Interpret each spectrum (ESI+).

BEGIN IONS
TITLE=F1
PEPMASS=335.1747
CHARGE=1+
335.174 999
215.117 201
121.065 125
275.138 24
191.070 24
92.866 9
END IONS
[M+H]+ of C21H22N2O2, probably CC(C)(C1=NC(c2ccccc2)CO1)C1=NC(c2ccccc2)CO1. Estimated probability 0.78. Eluted at 424 s.
Annotated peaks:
  335.174 C21H23N2O2+ (precursor)
  215.117 C13H15N2O+
  121.065 C8H9O+
Candidates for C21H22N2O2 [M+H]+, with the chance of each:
  CC(C)(C1=NC(c2ccccc2)CO1)C1=NC(c2ccccc2)CO1 0.78
  other 0.22

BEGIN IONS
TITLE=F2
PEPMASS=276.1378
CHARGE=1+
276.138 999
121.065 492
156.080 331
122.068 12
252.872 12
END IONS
Likely formula C19H17NO ([M+H]+, ion C19H18NO+). Estimated probability 0.86. Eluted at 425 s.
Annotated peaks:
  276.138 C19H18NO+ (precursor)
  156.080 C11H10N+
  121.065 C8H9O+

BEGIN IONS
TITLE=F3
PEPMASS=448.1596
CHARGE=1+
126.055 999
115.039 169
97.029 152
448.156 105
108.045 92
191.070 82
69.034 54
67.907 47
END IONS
Candidate ion formulas, none certain: C22H26NO9+, score 0.90. Under C22H26NO9+: fragments: 191.070 C11H11O3+, 126.055 C6H8NO2+, 115.039 C5H7O3+, 108.045 C6H6NO+, 97.029 C5H5O2+, 69.034 C4H5O+. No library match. Eluted at 430 s.

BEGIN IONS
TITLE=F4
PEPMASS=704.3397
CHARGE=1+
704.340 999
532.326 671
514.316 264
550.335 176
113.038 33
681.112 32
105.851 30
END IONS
Candidate ion formulas, none certain: C33H55NO13P+, score 0.18. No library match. Eluted at 434 s.

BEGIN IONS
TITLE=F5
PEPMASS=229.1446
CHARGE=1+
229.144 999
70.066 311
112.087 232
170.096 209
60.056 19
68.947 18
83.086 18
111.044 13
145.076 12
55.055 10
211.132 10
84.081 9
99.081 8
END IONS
Likely formula C13H16N4 ([M+H]+, ion C13H17N4+). Estimated probability 0.77. Eluted at 435 s.
Annotated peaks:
  229.144 C13H17N4+ (precursor)
  170.096 C12H12N+
  112.087 C5H10N3+
  83.086 C6H11+
  70.066 C4H8N+

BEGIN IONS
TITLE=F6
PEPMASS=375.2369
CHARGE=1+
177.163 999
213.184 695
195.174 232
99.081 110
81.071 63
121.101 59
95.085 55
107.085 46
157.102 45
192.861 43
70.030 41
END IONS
Tentatively Tsangane L 3-glucoside, CC1=C(CCC(C)O)C(C)(C)CC(OC2OC(CO)C(O)C(O)C2O)C1 or a related isomer (C19H34O7, [M+H]+). Likely class: Prenol lipids. Estimated probability 0.62. Eluted at 439 s.
Annotated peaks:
  213.184 C13H25O2+
  195.174 C13H23O+
  177.163 C13H21+
  157.102 C12H13+
  121.101 C9H13+
  107.085 C8H11+
  99.081 C6H11O+
  95.085 C7H11+
  81.071 C6H9+
Candidates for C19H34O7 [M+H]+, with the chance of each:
  Tsangane L 3-glucoside, CC1=C(CCC(C)O)C(C)(C)CC(OC2OC(CO)C(O)C(O)C2O)C1 0.32
  CC1=C(CCC(C)OC2OC(CO)C(O)C(O)C2O)C(C)(C)CC(O)C1 0.12
  other 0.56

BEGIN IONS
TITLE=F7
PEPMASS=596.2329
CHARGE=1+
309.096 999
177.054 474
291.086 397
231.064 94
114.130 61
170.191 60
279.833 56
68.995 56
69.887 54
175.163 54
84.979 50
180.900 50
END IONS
Likely formula C28H34O13 ([M+NH4]+, ion C28H38NO13+). Estimated probability 0.74. Eluted at 441 s.
Annotated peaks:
  309.096 C15H17O7+
  291.086 C15H15O6+
  231.064 C13H11O4+
  177.054 C10H9O3+

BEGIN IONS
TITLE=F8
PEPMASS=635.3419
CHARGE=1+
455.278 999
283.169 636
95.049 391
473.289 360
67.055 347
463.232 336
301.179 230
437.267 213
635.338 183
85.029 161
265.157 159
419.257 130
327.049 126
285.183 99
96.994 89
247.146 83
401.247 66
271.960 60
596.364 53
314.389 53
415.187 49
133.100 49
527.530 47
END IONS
Best ion formula, uncertain: C34H51O11+. Estimated probability 0.84. Eluted at 442 s.
Annotated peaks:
  635.338 C34H51O11+ (precursor)
  473.289 C28H41O6+
  463.232 C25H35O8+
  455.278 C28H39O5+
  437.267 C28H37O4+
  327.049 C17H11O7+
  301.179 C19H25O3+
  283.169 C19H23O2+
  265.157 C19H21O+
  95.049 C6H7O+
  85.029 C4H5O2+
  67.055 C5H7+

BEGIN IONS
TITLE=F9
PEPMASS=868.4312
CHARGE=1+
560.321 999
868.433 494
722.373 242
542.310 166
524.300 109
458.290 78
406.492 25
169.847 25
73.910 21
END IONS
Best ion formula, uncertain: C43H66NO17+. Estimated probability 0.69. Eluted at 446 s.
Annotated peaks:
  868.433 C43H66NO17+ (precursor)
  722.373 C37H56NO13+
  560.321 C31H46NO8+
  542.310 C31H44NO7+
  524.300 C31H42NO6+
  458.290 C27H40NO5+

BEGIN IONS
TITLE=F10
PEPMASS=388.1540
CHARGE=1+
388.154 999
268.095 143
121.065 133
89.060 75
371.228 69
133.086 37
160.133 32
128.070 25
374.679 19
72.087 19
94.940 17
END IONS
Small ions: 160.133 C8H18NO2+, 133.086 C6H13O3+, 121.065 C8H9O+, 89.060 C4H9O2+. Formula: undetermined. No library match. Eluted at 449 s.

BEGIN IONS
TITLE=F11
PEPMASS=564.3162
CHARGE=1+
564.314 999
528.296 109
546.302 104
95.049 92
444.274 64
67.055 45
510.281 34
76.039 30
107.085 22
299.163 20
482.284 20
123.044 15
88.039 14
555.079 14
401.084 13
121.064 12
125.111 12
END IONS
Neutral losses: 2 H2O to 528.296. Small ions: 123.044 C7H7O2+, 121.064 C8H9O+, 107.085 C8H11+, 95.049 C6H7O+, 88.039 C3H6NO2+, 76.039 C2H6NO2+, 67.055 C5H7+. Formula: undetermined. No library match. Eluted at 457 s.

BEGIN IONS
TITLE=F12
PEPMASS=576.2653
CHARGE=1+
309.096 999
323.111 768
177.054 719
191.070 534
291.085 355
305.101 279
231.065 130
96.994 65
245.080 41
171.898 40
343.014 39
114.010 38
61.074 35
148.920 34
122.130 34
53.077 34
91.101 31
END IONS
Candidate ion formulas, none certain: C26H42NO13+, score 0.26. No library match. Eluted at 465 s.

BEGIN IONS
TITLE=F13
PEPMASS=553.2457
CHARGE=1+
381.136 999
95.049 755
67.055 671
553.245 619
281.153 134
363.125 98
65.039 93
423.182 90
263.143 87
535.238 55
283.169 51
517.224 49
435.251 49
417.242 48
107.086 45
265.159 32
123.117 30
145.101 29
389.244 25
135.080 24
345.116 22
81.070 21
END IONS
Likely formula C28H40O9S ([M+H]+, ion C28H41O9S+). Likely class: Steroids and steroid derivatives. Estimated probability 0.84. Eluted at 472 s.
Annotated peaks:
  553.245 C28H41O9S+ (precursor)
  517.224 C28H37O7S+
  381.136 C19H25O6S+
  363.125 C19H23O5S+
  283.169 C19H23O2+
  281.153 C19H21O2+
  263.143 C19H19O+
  107.086 C8H11+
  95.049 C6H7O+
  67.055 C5H7+
  65.039 C5H5+

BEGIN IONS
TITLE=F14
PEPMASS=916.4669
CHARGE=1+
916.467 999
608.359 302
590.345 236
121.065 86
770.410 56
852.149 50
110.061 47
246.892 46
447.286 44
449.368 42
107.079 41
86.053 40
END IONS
Neutral losses: C6H10O4 to 770.410. Small ions: 121.065 C8H9O+. Formula: undetermined. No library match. Eluted at 475 s.

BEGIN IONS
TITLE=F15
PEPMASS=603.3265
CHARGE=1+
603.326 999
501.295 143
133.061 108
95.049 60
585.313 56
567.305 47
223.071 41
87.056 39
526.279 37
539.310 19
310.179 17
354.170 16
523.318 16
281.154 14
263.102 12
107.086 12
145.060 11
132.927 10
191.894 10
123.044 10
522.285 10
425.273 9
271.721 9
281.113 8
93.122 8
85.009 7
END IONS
Candidate ion formulas, none certain: C32H47N2O9+, score 0.79. The first would be C32H46N2O9 as [M+H]+. Under C32H47N2O9+: fragment formulas: 567.305 C32H43N2O7+, 539.310 C31H43N2O6+, 526.279 C30H40NO7+, 523.318 C31H43N2O5+, 522.285 C31H40NO6+, 501.295 C28H41N2O6+, 354.170 C21H24NO4+, 310.179 C20H24NO2+, 281.113 C13H17N2O5+, 263.102 C13H15N2O4+, 223.071 C10H11N2O4+, 145.060 C5H9N2O3+, 133.061 C4H9N2O3+, 123.044 C7H7O2+, 107.086 C8H11+, 95.049 C6H7O+, 87.056 C3H7N2O+. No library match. Eluted at 478 s.

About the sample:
Species: Solanum caavurana
Mass spectrometer: Q Exactive Plus
Preparation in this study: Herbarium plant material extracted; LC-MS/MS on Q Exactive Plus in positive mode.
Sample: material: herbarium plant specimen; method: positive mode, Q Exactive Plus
Study: RFA Herbarium Solanum samples 2018
